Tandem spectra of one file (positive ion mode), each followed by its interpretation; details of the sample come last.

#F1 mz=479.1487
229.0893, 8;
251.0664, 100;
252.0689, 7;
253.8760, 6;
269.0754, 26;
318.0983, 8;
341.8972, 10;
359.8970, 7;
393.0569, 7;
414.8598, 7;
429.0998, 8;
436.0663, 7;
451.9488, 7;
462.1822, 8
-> Ion formula probably C21H28NaO11+. This scan alone may not settle the call. Elutes at 203 s.
Peak formulas, by exact mass: 251.0664 C14H12NaO3+

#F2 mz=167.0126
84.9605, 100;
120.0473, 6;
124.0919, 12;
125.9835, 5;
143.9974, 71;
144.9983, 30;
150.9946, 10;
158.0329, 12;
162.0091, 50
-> Probably not a sample metabolite as such: calcium adduct ion, CaC5H7N2O2+. Elutes at 208 s.

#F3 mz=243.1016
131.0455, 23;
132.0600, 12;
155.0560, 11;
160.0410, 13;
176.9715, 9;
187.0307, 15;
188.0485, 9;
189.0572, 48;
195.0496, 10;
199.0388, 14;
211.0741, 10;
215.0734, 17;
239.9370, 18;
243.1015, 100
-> The ion is C15H15O3+. This scan alone may not settle the call. Some main peaks are unassigned, so the spectrum may be mixed. Elutes at 169 s.

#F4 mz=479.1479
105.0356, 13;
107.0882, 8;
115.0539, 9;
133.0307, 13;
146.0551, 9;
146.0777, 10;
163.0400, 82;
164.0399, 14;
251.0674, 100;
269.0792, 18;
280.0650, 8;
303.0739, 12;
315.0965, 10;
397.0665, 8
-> Candidate ion formulas, none certain: C22H27N2O8S+ (score 0.12, explains 84%). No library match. Elutes at 186 s.

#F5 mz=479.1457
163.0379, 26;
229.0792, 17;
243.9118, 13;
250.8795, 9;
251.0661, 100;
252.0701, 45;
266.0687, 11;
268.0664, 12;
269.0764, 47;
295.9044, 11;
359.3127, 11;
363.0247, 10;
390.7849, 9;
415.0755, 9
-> Ion C28H24NaO6+, likely [2M+Na]+ of C14H12O3; structure open. Another ion of the same compound would help confirm this. Elutes at 191 s.
Peak formulas, by exact mass: 163.0379 C9H7O3+; 251.0661 C14H12NaO3+; 269.0764 C14H14NaO4+

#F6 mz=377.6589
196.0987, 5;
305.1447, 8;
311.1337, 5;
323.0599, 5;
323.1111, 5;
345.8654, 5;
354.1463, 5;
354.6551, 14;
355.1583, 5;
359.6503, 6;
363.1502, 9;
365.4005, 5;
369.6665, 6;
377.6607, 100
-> Neutral losses: H2O to 359.6503. Formula: undetermined. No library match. Elutes at 217 s.

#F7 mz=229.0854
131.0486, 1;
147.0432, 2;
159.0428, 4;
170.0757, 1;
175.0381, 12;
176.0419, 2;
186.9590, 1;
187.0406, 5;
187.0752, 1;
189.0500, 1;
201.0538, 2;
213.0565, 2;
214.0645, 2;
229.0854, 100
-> Ion C14H13O3+, likely [M+H]+ of C14H12O3; structure open. Class: Coumarins and derivatives. This scan alone may not settle the call. Elutes at 189 s.
Candidates for C14H12O3 [M+H]+, with the chance of each: 8% Seselin, CC1(C)C=Cc2c(ccc3ccc(=O)oc23)O1; 7% angenomalin, C=C(C)C1Cc2c(ccc3ccc(=O)oc23)O1; 85% something else
Peak formulas, by exact mass: 131.0486 C9H7O+ (loss of C5H6O2); 147.0432 C9H7O2+ (loss of C5H6O); 159.0428 C10H7O2+ (loss of C4H6O); 175.0381 C10H7O3+ (loss of C4H6); 187.0752 C12H11O2+ (loss of C2H2O); 201.0538 C12H9O3+ (loss of C2H4); 229.0854 C14H13O3+ precursor

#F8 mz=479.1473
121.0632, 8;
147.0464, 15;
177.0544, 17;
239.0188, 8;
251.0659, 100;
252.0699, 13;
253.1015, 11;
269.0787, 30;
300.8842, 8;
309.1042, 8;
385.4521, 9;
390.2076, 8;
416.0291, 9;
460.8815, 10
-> Ion formula probably C28H24NaO6+. Another ion of the same compound would help confirm this. Elutes at 193 s.
Peak formulas, by exact mass: 177.0544 C10H9O3+; 251.0659 C14H12NaO3+; 253.1015 C20H13+

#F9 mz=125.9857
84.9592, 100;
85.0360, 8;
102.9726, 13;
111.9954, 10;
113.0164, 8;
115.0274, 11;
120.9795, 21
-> Likely inorganic or metal-containing ion. Elutes at 226 s.

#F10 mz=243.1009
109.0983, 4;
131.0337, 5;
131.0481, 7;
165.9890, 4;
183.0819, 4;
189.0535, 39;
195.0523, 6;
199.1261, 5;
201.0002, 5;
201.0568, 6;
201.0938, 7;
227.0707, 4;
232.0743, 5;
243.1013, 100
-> The ion is C15H15O3+. Elutes at 175 s.

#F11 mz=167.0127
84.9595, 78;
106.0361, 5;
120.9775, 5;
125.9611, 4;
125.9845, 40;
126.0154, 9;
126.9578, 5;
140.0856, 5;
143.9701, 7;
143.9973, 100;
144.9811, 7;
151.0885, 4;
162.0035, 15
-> Likely inorganic or metal-containing ion. Elutes at 199 s.

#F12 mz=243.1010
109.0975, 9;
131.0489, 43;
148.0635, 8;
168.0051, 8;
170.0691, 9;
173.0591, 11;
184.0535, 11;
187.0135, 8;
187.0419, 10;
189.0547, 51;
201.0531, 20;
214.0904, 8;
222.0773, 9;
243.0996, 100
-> The ion is C15H15O3+. Elutes at 176 s.

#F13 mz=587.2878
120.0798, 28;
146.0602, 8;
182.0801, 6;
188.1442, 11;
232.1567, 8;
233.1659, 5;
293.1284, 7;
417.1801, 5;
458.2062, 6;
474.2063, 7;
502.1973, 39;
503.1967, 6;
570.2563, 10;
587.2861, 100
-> Ion C33H39N4O6+, likely [M+H]+ of C33H38N4O6; structure open. Elutes at 180 s.
Peak formulas, by exact mass: 120.0798 C8H10N+; 146.0602 C9H8NO+; 182.0801 C9H12NO3+; 188.1442 C13H18N+; 233.1659 C14H21N2O+; 293.1284 C18H17N2O2+; 417.1801 C25H25N2O4+ (loss of C8H14N2O2); 458.2062 C27H28N3O4+ (loss of C6H11NO2); 474.2063 C32H28NO3+ (loss of CH11N3O3); 502.1973 C28H28N3O6+ (loss of C5H11N); 570.2563 C33H36N3O6+ (loss of NH3); 587.2861 C33H39N4O6+ precursor

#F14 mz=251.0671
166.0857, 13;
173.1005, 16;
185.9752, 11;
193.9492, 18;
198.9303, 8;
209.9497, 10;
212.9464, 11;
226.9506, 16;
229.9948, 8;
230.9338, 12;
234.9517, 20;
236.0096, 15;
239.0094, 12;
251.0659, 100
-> The ion is C14H12NaO3+. Another ion of the same compound would help confirm this. Some main peaks are unassigned, so the spectrum may be mixed. Elutes at 223 s.

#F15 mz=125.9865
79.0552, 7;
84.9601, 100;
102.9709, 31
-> Ion formula probably C3H6Cl2N+. This scan alone may not settle the call. Elutes at 183 s.
Peak formulas, by exact mass: 84.9601 CH3Cl2+ (loss of C2H3N)

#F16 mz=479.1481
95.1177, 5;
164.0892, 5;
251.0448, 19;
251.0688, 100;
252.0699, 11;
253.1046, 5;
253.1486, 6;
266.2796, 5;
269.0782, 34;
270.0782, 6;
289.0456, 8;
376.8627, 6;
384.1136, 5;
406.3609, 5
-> Ion formula probably C21H28NaO11+. This scan alone may not settle the call. Elutes at 205 s.
Peak formulas, by exact mass: 269.0782 C14H14NaO4+

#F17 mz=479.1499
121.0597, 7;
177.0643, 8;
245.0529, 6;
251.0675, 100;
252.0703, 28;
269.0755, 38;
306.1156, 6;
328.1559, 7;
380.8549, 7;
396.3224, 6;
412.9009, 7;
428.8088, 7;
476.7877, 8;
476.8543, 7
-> Ion formula probably C21H28NaO11+. This scan alone may not settle the call. Elutes at 206 s.
Peak formulas, by exact mass: 251.0675 C14H12NaO3+

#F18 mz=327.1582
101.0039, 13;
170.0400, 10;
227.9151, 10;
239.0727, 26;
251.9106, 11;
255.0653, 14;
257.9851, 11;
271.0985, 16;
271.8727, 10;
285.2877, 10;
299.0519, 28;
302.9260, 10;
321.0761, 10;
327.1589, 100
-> The ion is C20H23O4+. This scan alone may not settle the call. Elutes at 226 s.

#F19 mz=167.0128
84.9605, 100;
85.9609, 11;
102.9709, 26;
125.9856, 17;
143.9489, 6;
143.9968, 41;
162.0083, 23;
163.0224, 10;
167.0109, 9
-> Likely inorganic or metal-containing ion. Elutes at 211 s.

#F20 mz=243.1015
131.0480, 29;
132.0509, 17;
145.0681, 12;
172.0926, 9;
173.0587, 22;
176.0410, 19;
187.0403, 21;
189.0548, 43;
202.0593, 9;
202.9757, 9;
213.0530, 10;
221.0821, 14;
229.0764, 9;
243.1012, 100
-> The ion is C15H15O3+. Elutes at 177 s.

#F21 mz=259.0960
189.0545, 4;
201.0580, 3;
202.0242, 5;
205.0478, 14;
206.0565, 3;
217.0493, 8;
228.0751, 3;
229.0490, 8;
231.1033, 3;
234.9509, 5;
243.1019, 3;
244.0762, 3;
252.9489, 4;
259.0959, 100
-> Ion C15H15O4+, likely [M+H]+ of C15H14O4; structure open. Elutes at 199 s.
Candidates for C15H14O4 [M+H]+, with the chance of each: 15% Ptaeroxylin, CC1=CCc2c(cc3oc(C)cc(=O)c3c2O)OC1; 4% CC1=CCc2c(cc(O)c3c(=O)cc(C)oc23)OC1; 81% something else
Peak formulas, by exact mass: 189.0545 C11H9O3+ (loss of C4H6O); 205.0478 C11H9O4+ (loss of C4H6); 217.0493 C12H9O4+ (loss of C3H6); 229.0490 C13H9O4+ (loss of C2H6); 259.0959 C15H15O4+ precursor

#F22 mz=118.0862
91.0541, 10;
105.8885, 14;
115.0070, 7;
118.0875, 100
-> Ion formula probably C5H12NO2+. Elutes at 183 s.

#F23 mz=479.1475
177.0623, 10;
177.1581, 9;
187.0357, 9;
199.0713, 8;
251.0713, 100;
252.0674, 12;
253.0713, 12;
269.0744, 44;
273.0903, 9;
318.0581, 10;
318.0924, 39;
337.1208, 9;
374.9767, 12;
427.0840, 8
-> Candidate ion formulas, none certain: C22H27N2O8S+ (score 0.09, explains 88%). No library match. Elutes at 197 s.

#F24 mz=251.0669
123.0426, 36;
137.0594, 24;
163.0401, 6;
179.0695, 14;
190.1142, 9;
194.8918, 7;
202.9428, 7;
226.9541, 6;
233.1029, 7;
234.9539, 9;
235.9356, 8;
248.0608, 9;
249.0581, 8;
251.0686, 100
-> Ion formula probably C14H12NaO3+. Another ion of the same compound would help confirm this. Elutes at 216 s.

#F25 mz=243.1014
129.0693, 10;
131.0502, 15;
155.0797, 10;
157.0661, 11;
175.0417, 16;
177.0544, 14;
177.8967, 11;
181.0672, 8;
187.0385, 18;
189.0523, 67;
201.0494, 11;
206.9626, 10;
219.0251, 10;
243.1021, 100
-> The ion is C15H15O3+. Elutes at 174 s.

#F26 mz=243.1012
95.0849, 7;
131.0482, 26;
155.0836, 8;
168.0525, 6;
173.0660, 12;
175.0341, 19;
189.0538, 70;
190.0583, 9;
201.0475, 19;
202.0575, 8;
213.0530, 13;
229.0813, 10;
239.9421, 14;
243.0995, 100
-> Ion C15H15O3+, likely [M+H]+ of C15H14O3; structure open. Elutes at 208 s.
Peak formulas, by exact mass: 95.0849 C7H11+ (loss of C8H4O3); 131.0482 C9H7O+ (loss of C6H8O2); 189.0538 C11H9O3+ (loss of C4H6); 213.0530 C13H9O3+ (loss of C2H6); 243.0995 C15H15O3+ precursor

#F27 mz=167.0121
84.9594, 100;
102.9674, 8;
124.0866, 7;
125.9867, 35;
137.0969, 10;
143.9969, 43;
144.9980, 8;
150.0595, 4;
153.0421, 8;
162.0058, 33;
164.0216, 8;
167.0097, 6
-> Likely inorganic or metal-containing ion. Elutes at 204 s.

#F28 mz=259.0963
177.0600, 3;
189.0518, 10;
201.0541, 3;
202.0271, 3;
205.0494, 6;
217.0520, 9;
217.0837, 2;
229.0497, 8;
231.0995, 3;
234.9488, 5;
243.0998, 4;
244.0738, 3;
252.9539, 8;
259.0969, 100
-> The ion is C15H15O4+. Elutes at 197 s.

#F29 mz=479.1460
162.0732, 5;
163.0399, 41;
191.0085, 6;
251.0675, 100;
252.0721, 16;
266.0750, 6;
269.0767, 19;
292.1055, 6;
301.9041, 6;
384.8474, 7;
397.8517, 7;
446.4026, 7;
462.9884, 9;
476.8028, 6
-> Ion formula probably C28H24NaO6+. Another ion of the same compound would help confirm this. Elutes at 188 s.
Peak formulas, by exact mass: 163.0399 C9H7O3+; 251.0675 C14H12NaO3+; 269.0767 C14H14NaO4+

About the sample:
Species: Citrus sinensis
Mass spectrometer: maXis 4G
Preparation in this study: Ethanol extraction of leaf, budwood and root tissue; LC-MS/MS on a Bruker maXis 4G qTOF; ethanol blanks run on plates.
Sample: material: Budwood; setting: orchard grove; disease rating: 1.5; genotype: rootstock Sour Orange; strain: Parson Brown scion; extract: ethanol; health: Survivor
Dataset: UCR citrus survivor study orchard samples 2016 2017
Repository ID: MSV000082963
